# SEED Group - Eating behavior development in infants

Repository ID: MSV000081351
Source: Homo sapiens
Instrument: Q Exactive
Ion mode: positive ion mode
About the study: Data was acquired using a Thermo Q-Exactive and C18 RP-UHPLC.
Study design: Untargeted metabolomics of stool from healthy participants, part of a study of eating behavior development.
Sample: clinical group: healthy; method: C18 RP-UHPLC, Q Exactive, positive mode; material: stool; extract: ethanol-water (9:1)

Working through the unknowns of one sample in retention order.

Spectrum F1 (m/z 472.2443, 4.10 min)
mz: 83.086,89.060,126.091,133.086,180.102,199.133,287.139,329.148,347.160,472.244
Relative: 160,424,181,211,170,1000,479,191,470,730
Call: Likely formula C25H33N3O6 ([M+H]+, ion C25H34N3O6+). Class: Tetrapyrroles and derivatives. This scan alone may not settle the call.
Fragment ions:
- 472.244 = C25H34N3O6+ (precursor)
- 347.160 = C18H23N2O5+
- 329.148 = C18H21N2O4+
- 287.139 = C16H19N2O3+
- 199.133 = C11H19O3+
- 180.102 = C10H14NO2+
- 126.091 = C7H12NO+
- 83.086 = C6H11+

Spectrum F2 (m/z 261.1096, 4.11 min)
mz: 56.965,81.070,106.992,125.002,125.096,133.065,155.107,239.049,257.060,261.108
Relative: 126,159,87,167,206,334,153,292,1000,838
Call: Best ion formula, uncertain: C13H18NaO4+. Another ion of the same compound would help confirm this.

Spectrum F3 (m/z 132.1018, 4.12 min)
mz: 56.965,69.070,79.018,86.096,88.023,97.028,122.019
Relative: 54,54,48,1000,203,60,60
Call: [M+H]+ of C6H13NO2; a weak lead is Leucine, CC(C)CC(N)C(=O)O or something close to it. Class: Carboxylic acids and derivatives.
Possible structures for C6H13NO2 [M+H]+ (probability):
- Leucine, CC(C)CC(N)C(=O)O 0.50
- Isoleucine, CCC(C)C(N)C(=O)O 0.08
- Norleucine, CCCCC(N)C(=O)O 0.03
- something else 0.39
Fragment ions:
- 86.096 = C5H12N+
- 69.070 = C5H9+

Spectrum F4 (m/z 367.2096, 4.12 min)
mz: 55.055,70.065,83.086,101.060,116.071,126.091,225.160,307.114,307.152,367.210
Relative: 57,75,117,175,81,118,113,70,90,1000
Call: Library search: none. No formula scored well. Fragments with one fitting formula: 126.091 C7H12NO+, 116.071 C5H10NO2+, 83.086 C6H11+, 70.065 C4H8N+, 55.055 C4H7+. Commonly read as 70.065 (proline immonium), though other structures fit.

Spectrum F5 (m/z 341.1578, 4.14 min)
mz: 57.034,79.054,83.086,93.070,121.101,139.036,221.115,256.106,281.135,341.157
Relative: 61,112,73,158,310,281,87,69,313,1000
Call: Likely formula C15H26O7 ([M+Na]+, ion C15H26NaO7+).
Fragment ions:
- 341.157 = C15H26NaO7+ (precursor)
- 281.135 = C13H22NaO5+
- 221.115 = C11H18NaO3+
- 139.036 = C5H8NaO3+
- 121.101 = C9H13+
- 93.070 = C7H9+
- 83.086 = C6H11+
- 79.054 = C6H7+
- 57.034 = C3H5O+

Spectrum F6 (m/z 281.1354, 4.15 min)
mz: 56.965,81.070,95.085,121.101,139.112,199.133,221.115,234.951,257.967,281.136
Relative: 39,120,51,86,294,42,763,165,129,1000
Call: Reads as metal adduct ion.

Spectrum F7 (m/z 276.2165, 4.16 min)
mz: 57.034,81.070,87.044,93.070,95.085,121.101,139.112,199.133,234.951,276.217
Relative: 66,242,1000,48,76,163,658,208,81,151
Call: Best ion formula, uncertain: C14H30NO4+. Another ion of the same compound would help confirm this.
Fragment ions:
- 276.217 = C14H30NO4+ (precursor)
- 199.133 = C11H19O3+
- 139.112 = C9H15O+
- 121.101 = C9H13+
- 95.085 = C7H11+
- 93.070 = C7H9+
- 87.044 = C4H7O2+
- 81.070 = C6H9+
- 57.034 = C3H5O+

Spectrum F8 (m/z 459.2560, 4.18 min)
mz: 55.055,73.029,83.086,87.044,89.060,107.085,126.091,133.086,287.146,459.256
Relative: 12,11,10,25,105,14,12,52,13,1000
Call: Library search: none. No formula scored well. Fragments with one fitting formula: 107.085 C8H11+, 89.060 C4H9O2+, 87.044 C4H7O2+, 83.086 C6H11+, 73.029 C3H5O2+, 55.055 C4H7+. Commonly read as 89.060 (polyethylene glycol unit), though other structures fit.

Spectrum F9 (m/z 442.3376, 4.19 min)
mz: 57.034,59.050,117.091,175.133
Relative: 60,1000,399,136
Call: [M+NH4]+ of C21H44O8, probably PPG (7), CC(O)COC(C)COC(C)COC(C)COC(C)COC(C)COC(C)CO. Class: Organooxygen compounds.
Possible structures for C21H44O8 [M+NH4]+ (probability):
- PPG (7), CC(O)COC(C)COC(C)COC(C)COC(C)COC(C)COC(C)CO 0.86
- CC(O)COCC(C)OCC(C)OCC(C)OCC(C)OCC(C)OCC(C)O 0.03
- something else 0.11
Fragment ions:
- 175.133 = C9H19O3+
- 117.091 = C6H13O2+
- 59.050 = C3H7O+
- 57.034 = C3H5O+

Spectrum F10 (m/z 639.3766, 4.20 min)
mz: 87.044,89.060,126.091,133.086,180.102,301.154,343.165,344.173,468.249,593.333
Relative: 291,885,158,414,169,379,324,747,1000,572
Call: Best ion formula, uncertain: C35H51N4O7+.
Fragment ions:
- 593.333 = C33H45N4O6+
- 468.249 = C26H34N3O5+
- 344.173 = C19H24N2O4+•
- 343.165 = C19H23N2O4+
- 301.154 = C17H21N2O3+
- 180.102 = C10H14NO2+
- 126.091 = C7H12NO+
- 87.044 = C4H7O2+

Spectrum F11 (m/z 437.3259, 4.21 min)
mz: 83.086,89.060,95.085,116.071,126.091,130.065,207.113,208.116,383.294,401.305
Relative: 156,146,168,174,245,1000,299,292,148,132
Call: Best ion formula, uncertain: C26H45O5+. Some main peaks are unassigned, so the spectrum may be mixed.

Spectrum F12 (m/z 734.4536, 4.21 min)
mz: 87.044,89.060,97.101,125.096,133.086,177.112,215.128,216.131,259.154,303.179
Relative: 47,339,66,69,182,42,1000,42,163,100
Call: Likely formula C33H64O16 ([M+NH4]+, ion C33H68NO16+).
Fragment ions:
- 303.179 = C15H27O6+
- 259.154 = C13H23O5+
- 215.128 = C11H19O4+
- 177.112 = C8H17O4+
- 125.096 = C8H13O+
- 97.101 = C7H13+
- 89.060 = C4H9O2+
- 87.044 = C4H7O2+

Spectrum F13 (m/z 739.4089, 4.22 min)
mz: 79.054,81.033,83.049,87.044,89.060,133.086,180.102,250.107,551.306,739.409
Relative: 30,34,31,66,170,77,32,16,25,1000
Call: Likely formula C33H64O16 ([M+Na]+, ion C33H64NaO16+). Another ion of the same compound would help confirm this.
Fragment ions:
- 739.409 = C33H64NaO16+ (precursor)
- 89.060 = C4H9O2+
- 87.044 = C4H7O2+
- 83.049 = C5H7O+
- 81.033 = C5H5O+
- 79.054 = C6H7+

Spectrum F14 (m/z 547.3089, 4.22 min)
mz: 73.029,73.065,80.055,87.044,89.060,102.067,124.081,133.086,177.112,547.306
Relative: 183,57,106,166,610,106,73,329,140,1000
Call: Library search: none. No formula scored well. Fragments with one fitting formula: 89.060 C4H9O2+, 87.044 C4H7O2+, 73.065 C4H9O+, 73.029 C3H5O2+. Commonly read as 89.060 (polyethylene glycol unit), though other structures fit.

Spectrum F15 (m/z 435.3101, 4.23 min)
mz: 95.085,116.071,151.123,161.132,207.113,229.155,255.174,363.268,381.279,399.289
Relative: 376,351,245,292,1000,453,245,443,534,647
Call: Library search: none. No formula scored well. Mass differences fit 2 H2O to 399.289, 3 H2O to 381.279. Fragments with one fitting formula: 161.132 C12H17+, 151.123 C9H15N2+, 116.071 C5H10NO2+, 95.085 C7H11+.

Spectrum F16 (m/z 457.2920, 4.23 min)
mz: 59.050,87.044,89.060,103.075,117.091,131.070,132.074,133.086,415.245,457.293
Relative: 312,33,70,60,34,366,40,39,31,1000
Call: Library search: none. Candidate ion formulas, none certain: C23H41N2O7+ (score 0.10, explains 92%). Fragments with one fitting formula: 103.075 C5H11O2+, 89.060 C4H9O2+, 87.044 C4H7O2+, 59.050 C3H7O+. Commonly read as 89.060 (polyethylene glycol unit), though other structures fit.

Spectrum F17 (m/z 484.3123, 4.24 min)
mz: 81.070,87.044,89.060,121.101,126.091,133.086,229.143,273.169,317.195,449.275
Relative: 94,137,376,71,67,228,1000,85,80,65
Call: Likely formula C22H42O10 ([M+NH4]+, ion C22H46NO10+).
Possible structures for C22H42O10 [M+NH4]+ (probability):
- bis[2-[2-(2-hydroxyethoxy)ethoxy]ethyl] decanedioate, O=C(CCCCCCCCC(=O)OCCOCCOCCO)OCCOCCOCCO 0.12
- O=C(O)CCCCCCCCC(=O)OCCOCCOCCOCCOCCOCCO (in silico) 0.06
- something else 0.82
Fragment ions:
- 449.275 = C22H41O9+
- 229.143 = C12H21O4+
- 121.101 = C9H13+
- 89.060 = C4H9O2+
- 87.044 = C4H7O2+
- 81.070 = C6H9+

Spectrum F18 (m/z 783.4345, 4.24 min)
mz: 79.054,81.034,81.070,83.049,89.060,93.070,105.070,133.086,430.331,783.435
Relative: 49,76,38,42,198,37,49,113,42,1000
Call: Likely formula C35H68O17 ([M+Na]+, ion C35H68NaO17+). Another ion of the same compound would help confirm this.
Fragment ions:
- 783.435 = C35H68NaO17+ (precursor)
- 105.070 = C8H9+
- 93.070 = C7H9+
- 89.060 = C4H9O2+
- 83.049 = C5H7O+
- 81.070 = C6H9+
- 81.034 = C5H5O+
- 79.054 = C6H7+

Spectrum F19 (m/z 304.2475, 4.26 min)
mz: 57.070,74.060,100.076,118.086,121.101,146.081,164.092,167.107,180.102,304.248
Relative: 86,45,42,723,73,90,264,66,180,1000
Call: Likely formula C16H34NO4 ([M]+, ion C16H34NO4+).
Possible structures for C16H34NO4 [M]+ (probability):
- CCCCCCCCCC[N+](CCO)(CCO)CC(=O)O (in silico) 0.22
- something else 0.78
Fragment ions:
- 304.248 = C16H34NO4+ (precursor)
- 167.107 = C10H15O2+
- 164.092 = C6H14NO4+
- 146.081 = C6H12NO3+
- 121.101 = C9H13+
- 118.086 = C5H12NO2+
- 100.076 = C5H10NO+
- 74.060 = C3H8NO+
- 57.070 = C4H9+

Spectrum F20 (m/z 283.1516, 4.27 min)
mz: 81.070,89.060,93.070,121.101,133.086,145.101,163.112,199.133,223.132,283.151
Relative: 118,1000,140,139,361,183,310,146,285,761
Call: Best ion formula, uncertain: C13H24NaO5+. This scan alone may not settle the call.
Fragment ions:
- 283.151 = C13H24NaO5+ (precursor)
- 223.132 = C13H19O3+
- 199.133 = C11H19O3+
- 163.112 = C11H15O+
- 145.101 = C11H13+
- 121.101 = C9H13+
- 93.070 = C7H9+
- 89.060 = C4H9O2+
- 81.070 = C6H9+

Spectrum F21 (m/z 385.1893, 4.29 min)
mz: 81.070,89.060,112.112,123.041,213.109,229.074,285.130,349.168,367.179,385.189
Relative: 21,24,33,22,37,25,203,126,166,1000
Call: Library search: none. Candidate ion formulas, none certain: C17H29N4O4S+ (score 0.10, explains 79%). Mass differences fit H2O to 367.179, 2 H2O to 349.168. Fragments with one fitting formula: 112.112 C7H14N+, 89.060 C4H9O2+, 81.070 C6H9+.

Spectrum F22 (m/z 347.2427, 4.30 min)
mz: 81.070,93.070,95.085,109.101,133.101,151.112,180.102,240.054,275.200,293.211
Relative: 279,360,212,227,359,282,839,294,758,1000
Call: Likely formula C18H34O6 ([M+H]+, ion C18H35O6+). Class: Fatty Acyls.
Possible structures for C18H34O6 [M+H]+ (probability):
- Phloionic acid, O=C(O)CCCCCCCC(O)C(O)CCCCCCCC(=O)O 0.30
- something else 0.70
Fragment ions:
- 293.211 = C18H29O3+
- 275.200 = C18H27O2+
- 151.112 = C10H15O+
- 109.101 = C8H13+
- 95.085 = C7H11+
- 93.070 = C7H9+
- 81.070 = C6H9+

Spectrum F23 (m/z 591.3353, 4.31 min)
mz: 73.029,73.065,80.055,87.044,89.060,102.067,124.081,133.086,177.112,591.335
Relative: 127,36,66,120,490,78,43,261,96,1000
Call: Best ion formula, uncertain: C27H52NaO12+. Another ion of the same compound would help confirm this.
Fragment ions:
- 591.335 = C27H52NaO12+ (precursor)
- 177.112 = C8H17O4+
- 89.060 = C4H9O2+
- 87.044 = C4H7O2+
- 73.065 = C4H9O+
- 73.029 = C3H5O2+

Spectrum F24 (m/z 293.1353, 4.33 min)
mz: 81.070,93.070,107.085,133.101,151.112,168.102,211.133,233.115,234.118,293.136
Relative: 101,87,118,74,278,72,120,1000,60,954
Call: Best ion formula, uncertain: C14H22NaO5+.
Fragment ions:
- 293.136 = C14H22NaO5+ (precursor)
- 233.115 = C12H18NaO3+
- 211.133 = C12H19O3+
- 151.112 = C10H15O+
- 107.085 = C8H11+
- 93.070 = C7H9+
- 81.070 = C6H9+

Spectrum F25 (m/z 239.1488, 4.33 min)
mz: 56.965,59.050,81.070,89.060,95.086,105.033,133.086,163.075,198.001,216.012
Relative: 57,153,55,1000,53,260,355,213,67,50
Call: [M+H]+ of C10H22O6; probably pentaethylene glycol, OCCOCCOCCOCCOCCO or a near isomer. Class: Organooxygen compounds.
Possible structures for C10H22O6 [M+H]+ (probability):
- pentaethylene glycol, OCCOCCOCCOCCOCCO 0.33
- something else 0.67
Fragment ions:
- 105.033 = C7H5O+
- 95.086 = C7H11+
- 89.060 = C4H9O2+
- 81.070 = C6H9+
- 59.050 = C3H7O+

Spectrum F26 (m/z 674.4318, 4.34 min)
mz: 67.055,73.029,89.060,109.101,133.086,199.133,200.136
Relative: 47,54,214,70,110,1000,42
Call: Likely formula C31H60O14 ([M+NH4]+, ion C31H64NO14+).
Fragment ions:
- 199.133 = C11H19O3+
- 109.101 = C8H13+
- 89.060 = C4H9O2+
- 73.029 = C3H5O2+
- 67.055 = C5H7+

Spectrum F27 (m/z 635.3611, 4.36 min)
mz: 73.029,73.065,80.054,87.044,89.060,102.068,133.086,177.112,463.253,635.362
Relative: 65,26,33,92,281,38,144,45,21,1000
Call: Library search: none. No formula scored well. Fragments with one fitting formula: 89.060 C4H9O2+, 87.044 C4H7O2+, 73.065 C4H9O+, 73.029 C3H5O2+. Commonly read as 89.060 (polyethylene glycol unit), though other structures fit.

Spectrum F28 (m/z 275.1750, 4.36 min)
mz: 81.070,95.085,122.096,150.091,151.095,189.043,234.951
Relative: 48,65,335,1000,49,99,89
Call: Best ion formula, uncertain: C16H23N2O2+.
Fragment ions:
- 150.091 = C9H12NO+
- 122.096 = C8H12N+
- 95.085 = C7H11+
- 81.070 = C6H9+

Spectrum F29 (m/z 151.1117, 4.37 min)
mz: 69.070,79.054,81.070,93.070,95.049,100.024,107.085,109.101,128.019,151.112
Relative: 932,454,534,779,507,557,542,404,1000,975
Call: Ion formula C10H15O+; adduct and structure open.
Fragment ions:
- 151.112 = C10H15O+ (precursor)
- 109.101 = C8H13+
- 107.085 = C8H11+
- 95.049 = C6H7O+
- 93.070 = C7H9+
- 81.070 = C6H9+
- 79.054 = C6H7+
- 69.070 = C5H9+

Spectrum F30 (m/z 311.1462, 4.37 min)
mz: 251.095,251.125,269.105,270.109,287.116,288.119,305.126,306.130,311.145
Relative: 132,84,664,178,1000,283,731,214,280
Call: Best ion formula, uncertain: C14H24NaO6+. This scan alone may not settle the call. Some main peaks are unassigned, so the spectrum may be mixed.

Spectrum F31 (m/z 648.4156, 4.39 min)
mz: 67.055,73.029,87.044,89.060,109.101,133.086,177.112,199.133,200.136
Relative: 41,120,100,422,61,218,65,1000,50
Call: Likely formula C29H58O14 ([M+NH4]+, ion C29H62NO14+). This scan alone may not settle the call.
Possible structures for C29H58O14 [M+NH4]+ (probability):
- CCC(C)C(=O)OCCOCCOCCOCCOCCOCCOCCOCCOCCOCCOCCOCCO 0.15
- CC(C)CC(=O)OCCOCCOCCOCCOCCOCCOCCOCCOCCOCCOCCOCCO (in silico) 0.05
- CCCCC(=O)OCCOCCOCCOCCOCCOCCOCCOCCOCCOCCOCCOCCO (in silico) 0.04
- something else 0.76
Fragment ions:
- 199.133 = C11H19O3+
- 177.112 = C8H17O4+
- 109.101 = C8H13+
- 89.060 = C4H9O2+
- 87.044 = C4H7O2+
- 73.029 = C3H5O2+
- 67.055 = C5H7+

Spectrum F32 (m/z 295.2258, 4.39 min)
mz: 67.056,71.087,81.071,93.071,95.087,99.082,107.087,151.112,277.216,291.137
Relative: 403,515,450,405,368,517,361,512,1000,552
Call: Ion formula C18H31O3+; adduct and structure open. This scan alone may not settle the call.

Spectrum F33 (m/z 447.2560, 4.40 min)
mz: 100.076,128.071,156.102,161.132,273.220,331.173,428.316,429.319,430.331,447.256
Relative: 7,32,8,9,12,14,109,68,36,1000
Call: Ion formula C20H40NaO9+; adduct and structure open. Another ion of the same compound would help confirm this.

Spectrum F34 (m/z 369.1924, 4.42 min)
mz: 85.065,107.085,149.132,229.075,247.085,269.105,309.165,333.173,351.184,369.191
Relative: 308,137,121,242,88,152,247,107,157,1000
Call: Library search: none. No formula scored well. Mass differences fit 2 H2O to 333.173. Fragments with one fitting formula: 149.132 C11H17+, 107.085 C8H11+, 85.065 C5H9O+.
